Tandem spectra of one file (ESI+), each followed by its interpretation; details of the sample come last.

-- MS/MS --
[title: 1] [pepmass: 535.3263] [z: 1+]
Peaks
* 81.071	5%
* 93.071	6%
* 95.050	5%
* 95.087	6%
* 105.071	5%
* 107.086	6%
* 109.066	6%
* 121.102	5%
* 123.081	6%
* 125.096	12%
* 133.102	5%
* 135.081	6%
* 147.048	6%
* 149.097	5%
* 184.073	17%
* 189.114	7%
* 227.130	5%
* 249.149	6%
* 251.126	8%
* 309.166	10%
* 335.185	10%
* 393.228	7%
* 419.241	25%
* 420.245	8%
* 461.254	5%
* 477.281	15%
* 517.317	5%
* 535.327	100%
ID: Neutral losses: H2O to 517.317. Small ions: 125.096 C8H13O+, 121.102 C9H13+, 105.071 C8H9+. RT 4.2 min.

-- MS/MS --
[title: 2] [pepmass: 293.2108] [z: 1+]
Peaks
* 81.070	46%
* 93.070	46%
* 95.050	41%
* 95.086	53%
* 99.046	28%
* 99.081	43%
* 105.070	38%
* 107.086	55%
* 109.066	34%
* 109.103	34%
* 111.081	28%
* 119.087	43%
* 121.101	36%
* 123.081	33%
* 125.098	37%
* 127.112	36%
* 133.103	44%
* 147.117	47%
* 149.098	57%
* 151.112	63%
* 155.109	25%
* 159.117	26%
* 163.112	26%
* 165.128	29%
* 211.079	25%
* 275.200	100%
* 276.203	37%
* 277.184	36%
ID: Neutral losses: H2O to 275.200. Small ions: 165.128 C11H17O+, 159.117 C12H15+, 151.112 C10H15O+, 147.117 C11H15+, 127.112 C8H15O+, 123.081 C8H11O+, 121.101 C9H13+, 111.081 C7H11O+, 107.086 C8H11+, 105.070 C8H9+, 99.081 C6H11O+, 95.086 C7H11+, 95.050 C6H7O+, 93.070 C7H9+, 81.070 C6H9+. RT 4.2 min.

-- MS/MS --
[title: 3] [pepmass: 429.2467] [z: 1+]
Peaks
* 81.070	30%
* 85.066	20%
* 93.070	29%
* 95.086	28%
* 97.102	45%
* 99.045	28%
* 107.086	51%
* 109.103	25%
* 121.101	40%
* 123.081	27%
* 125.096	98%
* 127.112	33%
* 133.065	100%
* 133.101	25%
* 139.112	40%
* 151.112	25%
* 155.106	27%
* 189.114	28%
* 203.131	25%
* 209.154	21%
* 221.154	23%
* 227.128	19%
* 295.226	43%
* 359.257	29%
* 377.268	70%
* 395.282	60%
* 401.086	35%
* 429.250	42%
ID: Tentative composition C22H37O8+. This scan alone may not settle the call. RT 4.2 min.
Assigned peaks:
429.250 C22H37O8+ precursor
295.226 C18H31O3+
227.128 C12H19O4+
221.154 C14H21O2+
209.154 C13H21O2+
155.106 C9H15O2+
151.112 C10H15O+
139.112 C9H15O+
133.101 C10H13+
133.065 C9H9O+
127.112 C8H15O+
125.096 C8H13O+
123.081 C8H11O+
121.101 C9H13+
107.086 C8H11+
99.045 C5H7O2+
97.102 C7H13+
95.086 C7H11+
93.070 C7H9+
81.070 C6H9+

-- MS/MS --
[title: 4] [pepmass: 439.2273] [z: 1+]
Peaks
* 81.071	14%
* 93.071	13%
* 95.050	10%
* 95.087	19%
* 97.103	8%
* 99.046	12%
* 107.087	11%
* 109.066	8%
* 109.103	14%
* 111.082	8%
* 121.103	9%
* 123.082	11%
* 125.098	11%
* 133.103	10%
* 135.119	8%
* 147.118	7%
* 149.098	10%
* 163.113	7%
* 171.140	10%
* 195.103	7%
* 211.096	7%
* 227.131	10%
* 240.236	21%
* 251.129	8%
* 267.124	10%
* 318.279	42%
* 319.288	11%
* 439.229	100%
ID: Unknown. RT 4.3 min.

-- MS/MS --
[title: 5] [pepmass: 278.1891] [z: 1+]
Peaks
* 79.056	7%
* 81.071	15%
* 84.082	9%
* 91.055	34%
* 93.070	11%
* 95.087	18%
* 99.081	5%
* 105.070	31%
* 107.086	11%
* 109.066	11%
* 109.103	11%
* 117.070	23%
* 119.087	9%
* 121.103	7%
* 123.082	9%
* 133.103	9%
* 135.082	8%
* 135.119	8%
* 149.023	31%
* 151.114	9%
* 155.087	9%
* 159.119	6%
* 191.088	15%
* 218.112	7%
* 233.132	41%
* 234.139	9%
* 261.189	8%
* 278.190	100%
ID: Ion formula C20H24N+; adduct and structure open. This scan alone may not settle the call. RT 4.3 min.

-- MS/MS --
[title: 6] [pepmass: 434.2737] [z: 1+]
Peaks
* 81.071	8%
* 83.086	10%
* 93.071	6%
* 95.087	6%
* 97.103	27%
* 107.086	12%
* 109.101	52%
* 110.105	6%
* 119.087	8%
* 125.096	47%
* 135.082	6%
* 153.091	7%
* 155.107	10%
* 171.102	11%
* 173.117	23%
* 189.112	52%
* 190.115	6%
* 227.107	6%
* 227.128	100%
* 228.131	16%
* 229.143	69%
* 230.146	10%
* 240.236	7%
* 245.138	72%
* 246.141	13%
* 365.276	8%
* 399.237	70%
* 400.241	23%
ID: C21H40NO8+; most likely C21H36O8 as [M+NH4]+. No structure assigned. RT 4.3 min.
Assigned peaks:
399.237 C21H35O7+ loss of H2O + NH3
245.138 C12H21O5+
229.143 C12H21O4+
227.128 C12H19O4+
227.107 C15H15O2+
189.112 C9H17O4+
173.117 C9H17O3+
171.102 C9H15O3+
155.107 C9H15O2+
153.091 C9H13O2+
125.096 C8H13O+
109.101 C8H13+
107.086 C8H11+
83.086 C6H11+
81.071 C6H9+

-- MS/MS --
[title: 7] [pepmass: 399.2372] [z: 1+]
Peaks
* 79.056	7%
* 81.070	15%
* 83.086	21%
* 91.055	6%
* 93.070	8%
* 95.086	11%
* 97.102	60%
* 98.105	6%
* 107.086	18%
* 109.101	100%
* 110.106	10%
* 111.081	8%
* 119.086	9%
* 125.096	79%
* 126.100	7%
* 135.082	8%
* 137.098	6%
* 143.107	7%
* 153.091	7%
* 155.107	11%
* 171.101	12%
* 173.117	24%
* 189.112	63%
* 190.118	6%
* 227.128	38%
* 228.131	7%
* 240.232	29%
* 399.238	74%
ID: C21H35O7+; most likely C21H34O7 as [M+H]+. No structure assigned. RT 4.3 min.
Assigned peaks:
399.238 C21H35O7+ precursor
227.128 C12H19O4+
189.112 C9H17O4+
173.117 C9H17O3+
171.101 C9H15O3+
155.107 C9H15O2+
153.091 C9H13O2+
143.107 C8H15O2+
125.096 C8H13O+
119.086 C9H11+
111.081 C7H11O+
109.101 C8H13+
107.086 C8H11+
97.102 C7H13+
95.086 C7H11+
93.070 C7H9+
91.055 C7H7+
83.086 C6H11+
81.070 C6H9+

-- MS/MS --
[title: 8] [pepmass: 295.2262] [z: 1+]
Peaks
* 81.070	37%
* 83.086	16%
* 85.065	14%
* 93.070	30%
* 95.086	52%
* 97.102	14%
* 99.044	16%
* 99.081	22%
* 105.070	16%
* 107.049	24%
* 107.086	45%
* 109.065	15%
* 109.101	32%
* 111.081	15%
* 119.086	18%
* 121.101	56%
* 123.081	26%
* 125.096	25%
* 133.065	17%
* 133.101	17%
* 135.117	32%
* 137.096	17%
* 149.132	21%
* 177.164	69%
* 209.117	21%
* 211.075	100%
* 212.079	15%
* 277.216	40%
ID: C18H31O3+; most likely C18H30O3 as [M+H]+. No structure assigned. RT 4.3 min.
Assigned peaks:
277.216 C18H29O2+ loss of H2O
209.117 C12H17O3+ loss of C6H14
177.164 C13H21+
149.132 C11H17+
137.096 C9H13O+
135.117 C10H15+
133.101 C10H13+
133.065 C9H9O+
125.096 C8H13O+
123.081 C8H11O+
121.101 C9H13+
119.086 C9H11+
111.081 C7H11O+
109.101 C8H13+
109.065 C7H9O+
107.086 C8H11+
107.049 C7H7O+
105.070 C8H9+
99.081 C6H11O+
99.044 C5H7O2+
97.102 C7H13+
95.086 C7H11+
93.070 C7H9+
85.065 C5H9O+
83.086 C6H11+
81.070 C6H9+

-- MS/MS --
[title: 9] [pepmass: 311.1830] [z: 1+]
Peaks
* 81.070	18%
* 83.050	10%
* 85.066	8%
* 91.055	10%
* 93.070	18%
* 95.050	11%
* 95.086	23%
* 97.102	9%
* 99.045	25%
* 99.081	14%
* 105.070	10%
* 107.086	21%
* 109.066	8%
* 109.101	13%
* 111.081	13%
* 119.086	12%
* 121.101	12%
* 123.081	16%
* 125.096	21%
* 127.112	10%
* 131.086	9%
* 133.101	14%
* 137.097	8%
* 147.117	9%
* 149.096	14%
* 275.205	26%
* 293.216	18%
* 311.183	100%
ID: Small ions: 147.117 C11H15+, 133.101 C10H13+, 131.086 C10H11+, 127.112 C8H15O+, 125.096 C8H13O+, 121.101 C9H13+, 119.086 C9H11+, 111.081 C7H11O+, 109.101 C8H13+, 107.086 C8H11+, 105.070 C8H9+, 99.081 C6H11O+, 99.045 C5H7O2+, 97.102 C7H13+, 95.086 C7H11+, 95.050 C6H7O+, 93.070 C7H9+, 91.055 C7H7+, 83.050 C5H7O+, 81.070 C6H9+. Often a marker: 91.055 (benzyl or tropylium); isomers are possible. RT 4.4 min.

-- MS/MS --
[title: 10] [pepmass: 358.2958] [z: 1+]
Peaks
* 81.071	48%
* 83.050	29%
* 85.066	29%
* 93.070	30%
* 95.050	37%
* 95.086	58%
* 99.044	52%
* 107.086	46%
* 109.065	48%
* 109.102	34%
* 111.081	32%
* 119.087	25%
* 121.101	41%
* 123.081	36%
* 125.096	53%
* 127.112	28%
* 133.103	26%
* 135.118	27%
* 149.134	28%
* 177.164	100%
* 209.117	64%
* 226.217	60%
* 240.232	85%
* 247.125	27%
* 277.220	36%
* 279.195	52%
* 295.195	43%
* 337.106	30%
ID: Tentative composition C20H40NO4+. This scan alone may not settle the call. RT 4.4 min.
Assigned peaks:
240.232 C15H30NO+
226.217 C14H28NO+
177.164 C13H21+
127.112 C8H15O+
125.096 C8H13O+
123.081 C8H11O+
121.101 C9H13+
111.081 C7H11O+
109.102 C8H13+
109.065 C7H9O+
107.086 C8H11+
99.044 C5H7O2+
95.086 C7H11+
95.050 C6H7O+
93.070 C7H9+
83.050 C5H7O+
81.071 C6H9+

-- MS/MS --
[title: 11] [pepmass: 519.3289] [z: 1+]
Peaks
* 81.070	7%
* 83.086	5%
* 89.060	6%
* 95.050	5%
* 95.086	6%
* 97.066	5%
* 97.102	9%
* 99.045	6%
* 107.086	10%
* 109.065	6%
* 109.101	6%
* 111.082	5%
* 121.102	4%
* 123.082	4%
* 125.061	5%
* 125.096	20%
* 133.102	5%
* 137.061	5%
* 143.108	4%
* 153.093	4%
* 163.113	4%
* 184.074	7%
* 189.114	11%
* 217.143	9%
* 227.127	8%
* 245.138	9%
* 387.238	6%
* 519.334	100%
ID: Small ions: 125.096 C8H13O+, 109.101 C8H13+, 109.065 C7H9O+, 107.086 C8H11+, 99.045 C5H7O2+, 97.102 C7H13+, 95.086 C7H11+, 89.060 C4H9O2+, 81.070 C6H9+. Often a marker: 89.060 (polyethylene glycol unit); isomers are possible. RT 4.4 min.

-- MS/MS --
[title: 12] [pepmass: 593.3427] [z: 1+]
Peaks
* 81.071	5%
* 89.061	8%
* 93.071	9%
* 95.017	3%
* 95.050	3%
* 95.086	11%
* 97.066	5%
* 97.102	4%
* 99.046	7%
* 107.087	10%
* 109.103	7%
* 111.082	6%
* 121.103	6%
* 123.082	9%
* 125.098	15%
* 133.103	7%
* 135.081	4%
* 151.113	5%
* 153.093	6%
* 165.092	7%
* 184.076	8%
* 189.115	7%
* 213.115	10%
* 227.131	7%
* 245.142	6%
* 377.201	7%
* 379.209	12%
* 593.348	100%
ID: Small ions: 95.086 C7H11+. RT 4.4 min.

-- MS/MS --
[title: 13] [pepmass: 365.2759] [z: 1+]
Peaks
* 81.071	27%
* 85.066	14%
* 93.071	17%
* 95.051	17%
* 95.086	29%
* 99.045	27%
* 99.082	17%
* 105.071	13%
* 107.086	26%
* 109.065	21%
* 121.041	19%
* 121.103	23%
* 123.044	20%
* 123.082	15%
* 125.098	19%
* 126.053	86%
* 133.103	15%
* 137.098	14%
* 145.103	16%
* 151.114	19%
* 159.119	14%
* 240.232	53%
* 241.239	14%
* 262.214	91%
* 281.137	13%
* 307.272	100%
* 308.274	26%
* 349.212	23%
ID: Small ions: 109.065 C7H9O+, 107.086 C8H11+, 99.045 C5H7O2+, 95.086 C7H11+, 81.071 C6H9+. RT 4.4 min.

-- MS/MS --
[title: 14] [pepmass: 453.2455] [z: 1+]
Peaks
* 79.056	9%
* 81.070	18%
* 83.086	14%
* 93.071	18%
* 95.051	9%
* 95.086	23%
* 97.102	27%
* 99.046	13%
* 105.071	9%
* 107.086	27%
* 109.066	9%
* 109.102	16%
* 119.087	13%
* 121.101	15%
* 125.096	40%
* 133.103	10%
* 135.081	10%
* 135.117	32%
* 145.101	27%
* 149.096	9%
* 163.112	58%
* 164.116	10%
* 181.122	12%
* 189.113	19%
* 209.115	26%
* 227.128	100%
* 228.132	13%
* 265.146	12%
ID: Possibly a dimer of the ion at 227.128. Small ions: 163.112 C11H15O+, 149.096 C10H13O+, 145.101 C11H13+, 135.117 C10H15+, 135.081 C9H11O+, 125.096 C8H13O+, 121.101 C9H13+, 109.102 C8H13+, 107.086 C8H11+, 97.102 C7H13+, 95.086 C7H11+, 83.086 C6H11+, 81.070 C6H9+. RT 4.4 min.

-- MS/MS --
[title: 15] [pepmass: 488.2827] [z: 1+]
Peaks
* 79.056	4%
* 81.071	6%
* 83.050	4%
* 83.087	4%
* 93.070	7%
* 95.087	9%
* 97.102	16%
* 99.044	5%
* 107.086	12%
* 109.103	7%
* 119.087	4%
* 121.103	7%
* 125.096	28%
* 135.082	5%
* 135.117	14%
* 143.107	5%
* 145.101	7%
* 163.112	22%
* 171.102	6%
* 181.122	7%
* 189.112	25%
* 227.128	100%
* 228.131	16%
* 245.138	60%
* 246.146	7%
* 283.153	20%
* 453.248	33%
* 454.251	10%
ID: Small ions: 171.102 C9H15O3+, 163.112 C11H15O+, 145.101 C11H13+, 135.117 C10H15+, 125.096 C8H13O+, 107.086 C8H11+, 99.044 C5H7O2+, 97.102 C7H13+, 93.070 C7H9+, 81.071 C6H9+. RT 4.4 min.

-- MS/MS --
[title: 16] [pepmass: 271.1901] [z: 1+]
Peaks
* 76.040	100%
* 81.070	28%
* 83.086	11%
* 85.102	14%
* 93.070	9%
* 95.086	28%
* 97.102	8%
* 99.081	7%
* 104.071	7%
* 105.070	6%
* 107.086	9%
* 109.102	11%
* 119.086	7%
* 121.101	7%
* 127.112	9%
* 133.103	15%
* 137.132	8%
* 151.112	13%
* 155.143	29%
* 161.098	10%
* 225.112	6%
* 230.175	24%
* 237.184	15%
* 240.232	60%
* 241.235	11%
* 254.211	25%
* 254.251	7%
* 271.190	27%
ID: Ion formula C15H27O4+; adduct and structure open. Much of the strong signal is not assigned to this ion. RT 4.4 min.

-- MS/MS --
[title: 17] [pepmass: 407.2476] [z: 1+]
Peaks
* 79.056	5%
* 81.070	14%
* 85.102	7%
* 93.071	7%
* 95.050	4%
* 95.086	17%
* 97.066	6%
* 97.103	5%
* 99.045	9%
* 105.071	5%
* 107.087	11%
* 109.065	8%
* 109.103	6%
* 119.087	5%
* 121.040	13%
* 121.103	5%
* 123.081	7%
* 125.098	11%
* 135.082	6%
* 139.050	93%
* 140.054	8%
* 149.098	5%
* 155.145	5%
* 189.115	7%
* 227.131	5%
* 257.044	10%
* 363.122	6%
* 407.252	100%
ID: Small ions: 139.050 C6H7N2O2+, 123.081 C8H11O+, 109.065 C7H9O+, 99.045 C5H7O2+, 95.086 C7H11+, 81.070 C6H9+. RT 4.4 min.

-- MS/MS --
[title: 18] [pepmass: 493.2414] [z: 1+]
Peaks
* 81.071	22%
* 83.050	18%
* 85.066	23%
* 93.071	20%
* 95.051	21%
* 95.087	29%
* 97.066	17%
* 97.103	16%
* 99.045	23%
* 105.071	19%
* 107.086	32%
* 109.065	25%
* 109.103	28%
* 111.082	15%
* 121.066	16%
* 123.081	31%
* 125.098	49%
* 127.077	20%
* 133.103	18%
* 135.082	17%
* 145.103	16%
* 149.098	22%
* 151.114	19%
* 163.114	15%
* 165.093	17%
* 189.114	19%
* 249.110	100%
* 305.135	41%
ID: Small ions: 123.081 C8H11O+, 109.065 C7H9O+, 107.086 C8H11+. RT 4.4 min.

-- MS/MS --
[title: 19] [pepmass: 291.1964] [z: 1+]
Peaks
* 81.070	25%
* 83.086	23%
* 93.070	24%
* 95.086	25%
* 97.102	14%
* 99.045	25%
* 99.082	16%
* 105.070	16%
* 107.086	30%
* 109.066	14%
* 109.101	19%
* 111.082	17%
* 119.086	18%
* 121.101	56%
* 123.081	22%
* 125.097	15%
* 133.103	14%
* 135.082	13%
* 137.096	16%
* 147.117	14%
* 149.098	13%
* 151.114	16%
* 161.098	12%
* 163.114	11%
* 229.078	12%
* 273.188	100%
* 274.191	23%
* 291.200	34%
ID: Tentative composition C18H27O3+. This scan alone may not settle the call. RT 4.4 min.

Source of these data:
Listed for the study as a whole: Homo sapiens, environmental samples
Instrument: Orbitrap (Q-Exactive)
Study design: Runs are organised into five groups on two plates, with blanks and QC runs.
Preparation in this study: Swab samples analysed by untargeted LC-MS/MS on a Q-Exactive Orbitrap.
Material: swab
Repository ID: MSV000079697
